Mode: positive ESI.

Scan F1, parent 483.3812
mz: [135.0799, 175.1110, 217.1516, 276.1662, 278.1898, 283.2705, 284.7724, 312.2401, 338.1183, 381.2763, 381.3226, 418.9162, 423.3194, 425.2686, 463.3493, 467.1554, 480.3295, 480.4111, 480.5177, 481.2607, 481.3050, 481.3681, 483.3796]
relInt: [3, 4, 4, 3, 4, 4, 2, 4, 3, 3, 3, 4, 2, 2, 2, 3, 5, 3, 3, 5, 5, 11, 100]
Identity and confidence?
Best ion formula, uncertain: C32H51O3+. This scan alone may not settle the call. RT 8.2 min.

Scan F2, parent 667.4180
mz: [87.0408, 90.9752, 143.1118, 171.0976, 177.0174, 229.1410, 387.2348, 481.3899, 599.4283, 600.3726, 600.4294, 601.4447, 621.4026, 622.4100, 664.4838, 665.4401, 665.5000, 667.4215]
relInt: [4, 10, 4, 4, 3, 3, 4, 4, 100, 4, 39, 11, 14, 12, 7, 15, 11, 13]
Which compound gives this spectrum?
Best ion formula, uncertain: C38H60NaO8+. This scan alone may not settle the call. RT 8.2 min.

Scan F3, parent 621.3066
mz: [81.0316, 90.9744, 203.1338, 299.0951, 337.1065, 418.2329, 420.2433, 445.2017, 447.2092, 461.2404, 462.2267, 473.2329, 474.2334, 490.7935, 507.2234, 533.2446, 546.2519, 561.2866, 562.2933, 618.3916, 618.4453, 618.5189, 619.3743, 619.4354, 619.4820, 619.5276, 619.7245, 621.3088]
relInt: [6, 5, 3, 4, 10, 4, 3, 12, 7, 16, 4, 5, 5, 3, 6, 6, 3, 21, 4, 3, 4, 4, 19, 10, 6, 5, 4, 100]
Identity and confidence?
Best ion formula, uncertain: C37H41N4O5+. This scan alone may not settle the call. (p = 0.74). RT 8.3 min.
Assigned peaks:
81.0316 C3H3N3+•
299.0951 C20H13NO2+•
418.2329 C22H32N3O5+
420.2433 C29H30N3+
447.2092 C35H27+
461.2404 C28H33N2O4+
462.2267 C28H32NO5+
533.2446 C34H33N2O4+
546.2519 C35H34N2O4+•
561.2866 C35H37N4O3+
621.3088 precursor

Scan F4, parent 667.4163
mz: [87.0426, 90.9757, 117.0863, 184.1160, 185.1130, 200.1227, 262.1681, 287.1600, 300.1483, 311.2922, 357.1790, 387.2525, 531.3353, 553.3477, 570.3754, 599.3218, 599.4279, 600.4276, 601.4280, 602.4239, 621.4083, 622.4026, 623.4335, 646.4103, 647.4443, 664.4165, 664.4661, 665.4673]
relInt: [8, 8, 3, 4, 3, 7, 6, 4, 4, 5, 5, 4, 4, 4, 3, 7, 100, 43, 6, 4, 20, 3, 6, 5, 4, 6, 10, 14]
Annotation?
Best ion formula, uncertain: C38H60NaO8+. This scan alone may not settle the call. (p = 0.81). RT 8.3 min.
Assigned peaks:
311.2922 C20H39O2+
621.4083 C37H58NaO6+

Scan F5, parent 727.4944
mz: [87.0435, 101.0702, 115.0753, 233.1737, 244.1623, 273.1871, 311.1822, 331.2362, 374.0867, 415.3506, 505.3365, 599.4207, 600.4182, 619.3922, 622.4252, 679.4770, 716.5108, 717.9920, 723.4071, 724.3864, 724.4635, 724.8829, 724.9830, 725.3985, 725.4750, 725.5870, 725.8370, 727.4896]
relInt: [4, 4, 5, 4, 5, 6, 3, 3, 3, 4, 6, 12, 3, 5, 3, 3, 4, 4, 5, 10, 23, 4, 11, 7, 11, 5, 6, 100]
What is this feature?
Small ions: 115.0753 C6H11O2+, 101.0702 C4H9N2O+, 87.0435 C4H7O2+. Formula: undetermined. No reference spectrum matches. RT 8.3 min.

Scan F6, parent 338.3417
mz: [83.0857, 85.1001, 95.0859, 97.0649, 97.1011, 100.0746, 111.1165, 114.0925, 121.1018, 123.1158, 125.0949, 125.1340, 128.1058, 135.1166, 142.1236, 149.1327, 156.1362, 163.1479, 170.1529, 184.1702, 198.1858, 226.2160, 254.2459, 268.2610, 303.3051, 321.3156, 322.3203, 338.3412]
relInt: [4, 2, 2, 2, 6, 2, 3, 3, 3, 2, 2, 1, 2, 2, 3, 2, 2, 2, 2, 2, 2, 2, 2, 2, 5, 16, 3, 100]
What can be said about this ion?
A weak lead: FA 22:1 amide, C22H43NO, [M+H]+. (p = 0.51). RT 8.3 min.
Assigned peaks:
83.0857 C6H11+
85.1001 C6H13+
95.0859 C7H11+
97.0649 C6H9O+
97.1011 C7H13+
111.1165 C8H15+
121.1018 C9H13+
123.1158 C9H15+
128.1058 C7H14NO+
135.1166 C10H15+
149.1327 C11H17+
163.1479 C12H19+
170.1529 C10H20NO+
184.1702 C11H22NO+
198.1858 C12H24NO+
226.2160 C14H28NO+
303.3051 C22H39+
321.3156 C22H41O+
338.3412 precursor

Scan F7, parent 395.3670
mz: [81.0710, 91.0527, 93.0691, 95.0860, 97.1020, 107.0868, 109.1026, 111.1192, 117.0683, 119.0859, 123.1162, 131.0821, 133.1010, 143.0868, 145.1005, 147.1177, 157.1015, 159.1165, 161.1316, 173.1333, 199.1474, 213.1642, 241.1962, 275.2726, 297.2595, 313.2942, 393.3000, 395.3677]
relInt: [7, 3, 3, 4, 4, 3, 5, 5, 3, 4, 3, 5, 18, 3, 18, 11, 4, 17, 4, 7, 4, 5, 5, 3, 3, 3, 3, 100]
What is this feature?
Best ion formula, uncertain: C29H47+. Likely class: Steroids and steroid derivatives. (p = 0.88). RT 8.3 min.
Structure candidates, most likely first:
19% Ikshusterol, CCC(CCC(C)C1CCC2C3C(O)C=C4CC(O)CCC4(C)C3CCC12C)C(C)C as [M+H-2H2O]+
4% Stigmast-4-ene-3,6-diol, CCC(CCC(C)C1CCC2C3CC(O)C4=CC(O)CCC4(C)C3CCC12C)C(C)C as [M+H-2H2O]+
4% CCC(CCC(C)C1CCC2C3C=CC4=CC=CCC4(C)C3CCC12C)C(C)C as [M+H]+
73% none of these
Assigned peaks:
93.0691 C7H9+
95.0860 C7H11+
97.1020 C7H13+
119.0859 C9H11+
123.1162 C9H15+
133.1010 C10H13+
145.1005 C11H13+
157.1015 C12H13+
159.1165 C12H15+
161.1316 C12H17+
199.1474 C15H19+
213.1642 C16H21+
241.1962 C18H25+
275.2726 C20H35+
395.3677 precursor

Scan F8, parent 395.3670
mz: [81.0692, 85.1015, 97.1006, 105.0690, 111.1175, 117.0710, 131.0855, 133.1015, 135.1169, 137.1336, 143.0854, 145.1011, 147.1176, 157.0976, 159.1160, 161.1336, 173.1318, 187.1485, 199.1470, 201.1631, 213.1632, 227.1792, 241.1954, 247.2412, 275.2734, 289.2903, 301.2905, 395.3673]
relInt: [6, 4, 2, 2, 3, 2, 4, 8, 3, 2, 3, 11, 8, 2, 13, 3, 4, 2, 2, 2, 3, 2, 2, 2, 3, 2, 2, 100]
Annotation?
Best ion formula, uncertain: C29H47+. (p = 0.88). RT 8.4 min.
Structure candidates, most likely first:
19% Ikshusterol, CCC(CCC(C)C1CCC2C3C(O)C=C4CC(O)CCC4(C)C3CCC12C)C(C)C as [M+H-2H2O]+
4% Stigmast-4-ene-3,6-diol, CCC(CCC(C)C1CCC2C3CC(O)C4=CC(O)CCC4(C)C3CCC12C)C(C)C as [M+H-2H2O]+
4% CCC(CCC(C)C1CCC2C3C=CC4=CC=CCC4(C)C3CCC12C)C(C)C as [M+H]+
73% none of these
Assigned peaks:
81.0692 C6H9+
85.1015 C6H13+
97.1006 C7H13+
105.0690 C8H9+
111.1175 C8H15+
131.0855 C10H11+
133.1015 C10H13+
135.1169 C10H15+
143.0854 C11H11+
145.1011 C11H13+
147.1176 C11H15+
159.1160 C12H15+
173.1318 C13H17+
187.1485 C14H19+
199.1470 C15H19+
201.1631 C15H21+
213.1632 C16H21+
227.1792 C17H23+
241.1954 C18H25+
247.2412 C18H31+
275.2734 C20H35+
395.3673 precursor

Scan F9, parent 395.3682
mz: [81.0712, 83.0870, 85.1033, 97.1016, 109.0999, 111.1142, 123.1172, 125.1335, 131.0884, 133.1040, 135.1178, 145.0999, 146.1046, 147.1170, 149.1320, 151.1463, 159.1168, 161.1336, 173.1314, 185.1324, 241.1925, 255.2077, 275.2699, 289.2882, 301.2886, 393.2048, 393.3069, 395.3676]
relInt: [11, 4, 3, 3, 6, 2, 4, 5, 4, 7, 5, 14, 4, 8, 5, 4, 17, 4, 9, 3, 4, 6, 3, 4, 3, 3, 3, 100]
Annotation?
Best ion formula, uncertain: C29H47+. RT 8.4 min.

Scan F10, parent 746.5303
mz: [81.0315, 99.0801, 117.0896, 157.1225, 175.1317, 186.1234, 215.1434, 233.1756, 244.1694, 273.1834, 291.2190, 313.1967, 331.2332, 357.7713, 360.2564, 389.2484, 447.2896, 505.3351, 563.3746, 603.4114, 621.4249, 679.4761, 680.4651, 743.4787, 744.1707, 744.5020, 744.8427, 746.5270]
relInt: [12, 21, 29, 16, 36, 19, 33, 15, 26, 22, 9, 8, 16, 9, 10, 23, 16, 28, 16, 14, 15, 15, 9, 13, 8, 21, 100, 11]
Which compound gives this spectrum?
Small ions: 157.1225 C9H17O2+. Formula: undetermined. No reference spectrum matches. RT 8.4 min.

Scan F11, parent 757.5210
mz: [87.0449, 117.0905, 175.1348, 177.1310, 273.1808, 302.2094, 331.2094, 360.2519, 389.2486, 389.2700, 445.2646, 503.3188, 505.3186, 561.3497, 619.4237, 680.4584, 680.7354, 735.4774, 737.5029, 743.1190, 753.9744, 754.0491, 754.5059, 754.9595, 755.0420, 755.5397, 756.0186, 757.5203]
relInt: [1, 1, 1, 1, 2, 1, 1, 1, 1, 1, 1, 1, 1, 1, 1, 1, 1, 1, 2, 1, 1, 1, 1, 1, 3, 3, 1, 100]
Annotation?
Best ion formula, uncertain: C41H75NO9P+. What was isolated is the M+1 isotope of that ion. RT 8.4 min.

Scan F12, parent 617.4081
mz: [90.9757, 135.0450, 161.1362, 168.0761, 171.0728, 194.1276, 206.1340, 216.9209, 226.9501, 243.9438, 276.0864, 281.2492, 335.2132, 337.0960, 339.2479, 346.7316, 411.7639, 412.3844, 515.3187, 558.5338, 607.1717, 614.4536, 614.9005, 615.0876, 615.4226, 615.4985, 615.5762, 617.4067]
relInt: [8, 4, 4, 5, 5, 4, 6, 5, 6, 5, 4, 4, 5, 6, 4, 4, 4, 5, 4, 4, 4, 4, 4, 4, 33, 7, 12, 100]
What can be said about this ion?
Best ion formula, uncertain: C36H57O8+. This scan alone may not settle the call. RT 8.5 min.

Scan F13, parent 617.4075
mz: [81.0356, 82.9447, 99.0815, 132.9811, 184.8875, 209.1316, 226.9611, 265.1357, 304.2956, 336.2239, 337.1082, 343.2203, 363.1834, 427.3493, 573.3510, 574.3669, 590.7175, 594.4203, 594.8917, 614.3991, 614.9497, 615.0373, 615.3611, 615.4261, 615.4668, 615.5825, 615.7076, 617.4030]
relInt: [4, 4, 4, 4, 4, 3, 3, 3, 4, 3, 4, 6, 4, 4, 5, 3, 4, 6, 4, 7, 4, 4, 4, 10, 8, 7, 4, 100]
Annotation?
Best ion formula, uncertain: C36H57O8+. This scan alone may not settle the call. RT 8.5 min.

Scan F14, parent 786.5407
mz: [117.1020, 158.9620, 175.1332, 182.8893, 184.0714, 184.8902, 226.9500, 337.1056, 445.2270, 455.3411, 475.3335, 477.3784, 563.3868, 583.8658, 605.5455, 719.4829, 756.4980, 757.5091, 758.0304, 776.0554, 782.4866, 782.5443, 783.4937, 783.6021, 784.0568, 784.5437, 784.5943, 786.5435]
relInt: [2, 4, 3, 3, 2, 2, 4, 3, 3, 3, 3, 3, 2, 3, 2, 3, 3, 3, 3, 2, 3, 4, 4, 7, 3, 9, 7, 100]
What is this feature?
Best ion formula, uncertain: C46H77NO7P+. This scan alone may not settle the call. RT 8.5 min.

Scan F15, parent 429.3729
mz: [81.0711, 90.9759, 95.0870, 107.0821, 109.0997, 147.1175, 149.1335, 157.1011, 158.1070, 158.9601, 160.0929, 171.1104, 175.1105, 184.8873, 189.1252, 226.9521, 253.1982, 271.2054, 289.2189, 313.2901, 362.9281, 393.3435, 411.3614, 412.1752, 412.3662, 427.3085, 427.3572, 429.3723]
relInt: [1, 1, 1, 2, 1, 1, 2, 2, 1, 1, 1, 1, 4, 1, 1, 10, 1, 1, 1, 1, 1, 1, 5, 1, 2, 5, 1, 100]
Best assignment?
Best ion formula, uncertain: C29H49O2+. RT 8.5 min.

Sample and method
Organism: Homo sapiens
Acquired on: maXis
Material: feces
Data set: Danone fermentation study
Keywords: fecal, fermentation, fermented foods
